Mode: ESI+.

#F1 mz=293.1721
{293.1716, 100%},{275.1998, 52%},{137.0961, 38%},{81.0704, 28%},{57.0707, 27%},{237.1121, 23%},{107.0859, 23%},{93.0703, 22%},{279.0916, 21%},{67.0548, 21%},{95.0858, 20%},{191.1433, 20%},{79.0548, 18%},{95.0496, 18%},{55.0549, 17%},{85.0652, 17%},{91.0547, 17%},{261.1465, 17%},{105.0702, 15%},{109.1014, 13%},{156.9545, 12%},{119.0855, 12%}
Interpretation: Tentative composition C15H26NaO4+. This ion alone may not settle the call. Confidence 0.76. The spectrum may be mixed. It comes off at 6.6 min. Energy setting: 40.
Fragment ions: 293.1716: precursor; 261.1465: C14H22NaO3+; 191.1433: C13H19O+; 137.0961: C9H13O+; 119.0855: C9H11+; 109.1014: C8H13+; 107.0859: C8H11+; 105.0702: C8H9+; 95.0858: C7H11+; 95.0496: C6H7O+; 93.0703: C7H9+; 91.0547: C7H7+; 85.0652: C5H9O+; 81.0704: C6H9+; 79.0548: C6H7+; 67.0548: C5H7+; 57.0707: C4H9+; 55.0549: C4H7+

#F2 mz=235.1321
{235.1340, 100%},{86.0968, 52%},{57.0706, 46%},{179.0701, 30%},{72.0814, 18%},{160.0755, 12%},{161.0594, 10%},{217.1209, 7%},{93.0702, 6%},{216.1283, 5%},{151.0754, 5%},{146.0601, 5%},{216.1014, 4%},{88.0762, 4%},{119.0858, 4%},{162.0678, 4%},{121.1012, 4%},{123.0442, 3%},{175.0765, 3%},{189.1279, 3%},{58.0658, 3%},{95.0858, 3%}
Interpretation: Precursor loses C4H8 to 179.0701. Low-mass fragments fit 121.1012 C9H13+, 119.0858 C9H11+, 95.0858 C7H11+, 93.0702 C7H9+, 88.0762 C4H10NO+, 86.0968 C5H12N+, 72.0814 C4H10N+, 58.0658 C3H8N+, 57.0706 C4H9+. Possible markers: 86.0968 (leucine or isoleucine immonium). The spectrum may be mixed. It comes off at 6.6 min. Energy setting: 40.

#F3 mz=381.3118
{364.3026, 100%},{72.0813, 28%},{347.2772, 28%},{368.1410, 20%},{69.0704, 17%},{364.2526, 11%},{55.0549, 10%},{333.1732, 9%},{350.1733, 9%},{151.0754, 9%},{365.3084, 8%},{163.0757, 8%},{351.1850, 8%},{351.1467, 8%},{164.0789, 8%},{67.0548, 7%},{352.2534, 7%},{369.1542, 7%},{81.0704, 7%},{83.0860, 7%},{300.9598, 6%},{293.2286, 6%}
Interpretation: Tentative composition C22H41N2O3+. This ion alone may not settle the call. Some main peaks are unassigned, so the spectrum may be mixed. The spectrum may be mixed. It comes off at 6.6 min. Energy setting: 40.

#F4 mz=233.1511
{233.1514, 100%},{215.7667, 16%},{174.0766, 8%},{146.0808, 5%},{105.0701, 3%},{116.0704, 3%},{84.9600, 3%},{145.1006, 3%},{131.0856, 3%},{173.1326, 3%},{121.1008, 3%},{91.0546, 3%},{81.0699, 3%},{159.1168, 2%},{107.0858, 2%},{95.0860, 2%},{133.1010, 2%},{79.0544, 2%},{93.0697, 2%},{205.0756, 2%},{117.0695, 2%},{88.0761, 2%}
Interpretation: Low-mass fragments fit 159.1168 C12H15+, 146.0808 C6H12NO3+, 121.1008 C9H13+, 116.0704 C5H10NO2+, 107.0858 C8H11+, 95.0860 C7H11+, 93.0697 C7H9+, 88.0761 C4H10NO+, 81.0699 C6H9+, 79.0544 C6H7+. It comes off at 6.6 min. Energy setting: 40.

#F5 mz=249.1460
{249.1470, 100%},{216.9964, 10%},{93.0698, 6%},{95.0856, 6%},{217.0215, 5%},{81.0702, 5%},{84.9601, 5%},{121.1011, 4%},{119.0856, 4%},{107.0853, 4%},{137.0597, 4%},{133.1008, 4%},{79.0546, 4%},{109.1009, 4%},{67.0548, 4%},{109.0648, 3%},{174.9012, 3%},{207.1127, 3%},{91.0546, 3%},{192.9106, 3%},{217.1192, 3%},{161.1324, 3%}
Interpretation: Low-mass fragments fit 121.1011 C9H13+, 109.1009 C8H13+, 107.0853 C8H11+, 95.0856 C7H11+, 93.0698 C7H9+, 81.0702 C6H9+, 79.0546 C6H7+, 67.0548 C5H7+. The spectrum may be mixed. It comes off at 6.6 min. Energy setting: 40.

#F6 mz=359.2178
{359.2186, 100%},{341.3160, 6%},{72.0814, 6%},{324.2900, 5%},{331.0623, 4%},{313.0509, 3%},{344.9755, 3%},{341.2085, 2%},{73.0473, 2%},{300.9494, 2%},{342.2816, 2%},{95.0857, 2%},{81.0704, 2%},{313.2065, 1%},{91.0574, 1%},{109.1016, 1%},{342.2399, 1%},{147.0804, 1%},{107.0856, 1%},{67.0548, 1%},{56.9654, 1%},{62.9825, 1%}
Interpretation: Precursor loses H2O to 341.2085. Low-mass fragments fit 109.1016 C8H13+, 107.0856 C8H11+, 95.0857 C7H11+, 81.0704 C6H9+, 72.0814 C4H10N+, 67.0548 C5H7+. It comes off at 6.6 min. Energy setting: 40.

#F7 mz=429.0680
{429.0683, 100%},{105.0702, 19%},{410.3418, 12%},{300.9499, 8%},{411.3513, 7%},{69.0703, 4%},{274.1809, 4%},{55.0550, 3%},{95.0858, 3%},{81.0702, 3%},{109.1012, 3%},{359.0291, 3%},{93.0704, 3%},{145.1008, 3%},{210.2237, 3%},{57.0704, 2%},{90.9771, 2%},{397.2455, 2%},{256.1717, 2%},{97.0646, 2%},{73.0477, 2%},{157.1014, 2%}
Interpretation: Low-mass fragments fit 157.1014 C12H13+, 145.1008 C11H13+, 109.1012 C8H13+, 105.0702 C8H9+, 95.0858 C7H11+, 93.0704 C7H9+, 81.0702 C6H9+, 69.0703 C5H9+, 57.0704 C4H9+, 55.0550 C4H7+. The spectrum may be mixed. It comes off at 6.6 min. Energy setting: 40.

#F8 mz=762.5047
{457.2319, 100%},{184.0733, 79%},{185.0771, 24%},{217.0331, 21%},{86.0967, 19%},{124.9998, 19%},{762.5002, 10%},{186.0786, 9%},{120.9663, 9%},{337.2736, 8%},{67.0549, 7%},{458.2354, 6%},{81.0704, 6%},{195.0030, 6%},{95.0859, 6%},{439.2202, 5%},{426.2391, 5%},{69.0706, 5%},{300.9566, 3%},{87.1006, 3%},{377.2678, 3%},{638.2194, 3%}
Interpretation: Tentative composition C41H74NNaO8P+. Confidence 0.57. It comes off at 6.6 min. Energy setting: 40.
Fragment ions: 762.5002: precursor; 457.2319: C21H39NaO7P+; 426.2391: C20H38NNaO5P+; 195.0030: C3H9NaO6P+; 95.0859: C7H11+; 86.0967: C5H12N+; 81.0704: C6H9+; 69.0706: C5H9+; 67.0549: C5H7+

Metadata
Organism: Triticum aestivum
MS platform: Thermo Q Exactive HF-X Orbitrap
Sample: extract: 80% methanol; strain: Zhengmai 7698; material: grain; method: positive polarity, C18; cultivar: ZM7698; sample source: wheat grains
Title: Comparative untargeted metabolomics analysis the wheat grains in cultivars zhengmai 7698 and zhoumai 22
